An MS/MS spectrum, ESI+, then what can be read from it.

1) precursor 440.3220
strong (>30%): 185.154 [C11H21O2+]
medium (5-30%): 81.070 [C6H9+] 89.060 [C4H9O2+] 93.070 [C7H9+] 95.086 [C7H11+] 97.101 [C7H13+] 105.070 [C8H9+] 107.085 [C8H11+] 109.065 [C7H9O+] 109.101 [C8H13+] 121.101 [C9H13+] 123.081 [C8H11O+] 125.096 [C8H13O+] 133.102 [C10H13+] 135.080 [C9H11O+] 137.096 [C9H13O+] 145.102 [C11H13+] 147.081 [C10H11O+] 147.117 [C11H15+] 171.080 [C12H11O+] 171.117 [C13H15+] 175.112 [C12H15O+] 239.148 [C10H23O6+] 253.159 327.196 360.216 377.234 405.226
What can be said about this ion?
Best ion formula, uncertain: C21H46NO8+. The call may need more than this one scan. Confidence 0.64. RT 9.6 min.
Chance of each structure for C21H42O8 [M+NH4]+: CCCCCCCCC(=O)OCCOCCOCCOCCOCCOCCO (0.34); CC(CC(=O)OCCOCCOCCOCCOCCOCCO)CC(C)(C)C (0.03); none of these (0.63)

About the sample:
Source given for the study: Ocean Environmental Samples
Mass spectrometer: Q Exactive
Method: Q Exactive LC-MS
Study: 220420 PlumesBlooms EnvMetabOrbi
Tags: Ocean
